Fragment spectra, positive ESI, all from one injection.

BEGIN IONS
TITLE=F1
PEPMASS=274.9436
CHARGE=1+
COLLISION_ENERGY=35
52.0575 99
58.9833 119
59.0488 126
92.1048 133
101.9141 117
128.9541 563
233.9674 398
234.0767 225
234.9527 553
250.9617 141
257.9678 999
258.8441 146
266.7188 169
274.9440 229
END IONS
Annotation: Likely inorganic or metal-containing ion. Estimated probability 0.80. tR 22.3 min.

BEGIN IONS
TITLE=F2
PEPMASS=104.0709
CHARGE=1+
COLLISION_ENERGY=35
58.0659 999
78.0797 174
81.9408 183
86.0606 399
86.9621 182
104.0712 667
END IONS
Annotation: C4H10NO2+; most likely C4H9NO2 as [M+H]+. No structure assigned. Estimated probability 0.75. tR 22.4 min.
Structure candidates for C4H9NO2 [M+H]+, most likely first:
0.07 2-(dimethylamino)-2-hydroxyacetaldehyde, CN(C)C(O)C=O
0.03 N-Methyl-alanine, CNC(C)C(=O)O
0.90 none of these
Peak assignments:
104.0712 C4H10NO2+ precursor
86.0606 C4H8NO+ (H2O lost)
58.0659 C3H8N+ (CH2O2 lost)

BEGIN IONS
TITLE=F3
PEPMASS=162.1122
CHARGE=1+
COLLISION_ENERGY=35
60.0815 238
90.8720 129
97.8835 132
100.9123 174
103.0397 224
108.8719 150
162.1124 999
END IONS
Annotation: Composition C7H16NO3+; not identified further. tR 22.8 min.

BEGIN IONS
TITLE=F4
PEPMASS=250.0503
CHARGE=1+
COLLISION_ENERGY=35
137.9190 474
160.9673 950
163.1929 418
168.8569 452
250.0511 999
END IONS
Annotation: Composition C7H17KNO4S+; not identified further. This ion alone may not settle the call. tR 22.6 min.

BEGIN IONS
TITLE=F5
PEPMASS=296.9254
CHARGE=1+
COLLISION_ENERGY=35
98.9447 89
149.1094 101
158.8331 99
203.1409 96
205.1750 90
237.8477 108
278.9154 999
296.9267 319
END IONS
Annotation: Likely inorganic or metal-containing ion. Estimated probability 0.65. tR 22.7 min.

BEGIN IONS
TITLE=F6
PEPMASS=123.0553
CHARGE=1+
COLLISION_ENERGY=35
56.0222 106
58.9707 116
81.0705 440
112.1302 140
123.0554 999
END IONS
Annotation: Best ion formula, uncertain: C6H7N2O+. The spectrum may be mixed. tR 22.9 min.

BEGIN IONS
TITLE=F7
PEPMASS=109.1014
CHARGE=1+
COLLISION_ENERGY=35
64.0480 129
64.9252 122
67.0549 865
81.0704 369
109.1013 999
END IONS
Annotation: Best ion formula, uncertain: C8H13+. Estimated probability 0.90. tR 22.3 min.
Peak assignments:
109.1013 C8H13+ precursor
81.0704 C6H9+ (C2H4 lost)
67.0549 C5H7+ (C3H6 lost)

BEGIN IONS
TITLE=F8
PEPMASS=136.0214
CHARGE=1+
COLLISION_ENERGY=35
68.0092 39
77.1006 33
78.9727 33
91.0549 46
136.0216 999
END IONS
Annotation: Best ion formula, uncertain: C7H6NS+. tR 22.8 min.

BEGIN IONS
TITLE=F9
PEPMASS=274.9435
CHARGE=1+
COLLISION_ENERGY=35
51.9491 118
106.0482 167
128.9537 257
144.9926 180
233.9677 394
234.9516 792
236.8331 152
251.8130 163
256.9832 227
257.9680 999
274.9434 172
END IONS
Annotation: Likely inorganic or metal-containing ion. Estimated probability 0.80. tR 22.7 min.

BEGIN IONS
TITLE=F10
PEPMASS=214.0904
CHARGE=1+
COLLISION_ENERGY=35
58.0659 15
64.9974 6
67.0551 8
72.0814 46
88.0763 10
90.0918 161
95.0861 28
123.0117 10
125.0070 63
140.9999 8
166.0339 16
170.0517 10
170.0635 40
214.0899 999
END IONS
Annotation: Fragments with one fitting formula: 95.0861 C7H11+, 90.0918 C4H12NO+, 88.0763 C4H10NO+, 72.0814 C4H10N+, 58.0659 C3H8N+. tR 23.0 min.

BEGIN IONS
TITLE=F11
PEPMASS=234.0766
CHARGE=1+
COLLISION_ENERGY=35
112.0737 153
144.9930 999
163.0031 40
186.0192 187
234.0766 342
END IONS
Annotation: Tentatively C[N+](C)(CCO)CCCS(=O)(=O)[O-] (C7H17NO4S, [M+Na]+). Estimated probability 0.53. tR 22.9 min.
Structure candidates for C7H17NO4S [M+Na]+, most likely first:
0.53 C[N+](C)(CCO)CCCS(=O)(=O)[O-]
0.47 none of these
Peak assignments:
234.0766 C7H17NNaO4S+ precursor
163.0031 C3H8NaO4S+ (C4H9N lost)
144.9930 C3H6NaO3S+ (C4H11NO lost)
112.0737 C4H11NNaO+

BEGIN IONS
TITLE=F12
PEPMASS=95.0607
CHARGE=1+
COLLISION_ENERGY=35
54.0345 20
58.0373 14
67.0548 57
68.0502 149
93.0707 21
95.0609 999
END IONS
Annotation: C5H7N2+; most likely C5H6N2 as [M+H]+. No structure assigned. Estimated probability 0.75. tR 22.6 min.
Structure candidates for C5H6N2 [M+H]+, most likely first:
0.18 2-methylpyrazine, Cc1cnccn1
0.07 1-Vinylimidazole, C=Cn1ccnc1
0.75 none of these
Peak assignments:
95.0609 C5H7N2+ precursor
68.0502 C4H6N+ (HCN lost)
54.0345 C3H4N+ (C2H3N lost)

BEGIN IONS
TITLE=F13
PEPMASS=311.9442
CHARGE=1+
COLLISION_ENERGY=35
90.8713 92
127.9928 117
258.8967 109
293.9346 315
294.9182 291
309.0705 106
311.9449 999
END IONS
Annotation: Likely inorganic or metal-containing ion. Estimated probability 0.80. tR 22.7 min.

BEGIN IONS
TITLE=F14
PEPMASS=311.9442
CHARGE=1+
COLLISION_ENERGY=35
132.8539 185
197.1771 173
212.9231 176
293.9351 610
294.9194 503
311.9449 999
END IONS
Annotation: Likely inorganic or metal-containing ion. Estimated probability 0.65. tR 22.3 min.

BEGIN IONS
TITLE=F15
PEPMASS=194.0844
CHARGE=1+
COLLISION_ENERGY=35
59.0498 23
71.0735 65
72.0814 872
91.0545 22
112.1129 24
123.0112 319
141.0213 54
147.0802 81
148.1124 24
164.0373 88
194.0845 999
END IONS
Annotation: Best ion formula, uncertain: C7H16NO3S+. Estimated probability 0.77. tR 22.7 min.
Peak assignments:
194.0845 C7H16NO3S+ precursor
164.0373 C5H10NO3S+ (C2H6 lost)
123.0112 C3H7O3S+ (C4H9N lost)
72.0814 C4H10N+

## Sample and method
Organism: Mus musculus
Acquired on: Thermo Q Exactive Orbitrap
Sample metadata: method: HILIC, polarity switching, 13C-glucose tracing; material: placenta; genotype: wild type; chromatography: HILIC; SeQuant ZIC-HILIC (150 x 2.1mm,5um)
Project: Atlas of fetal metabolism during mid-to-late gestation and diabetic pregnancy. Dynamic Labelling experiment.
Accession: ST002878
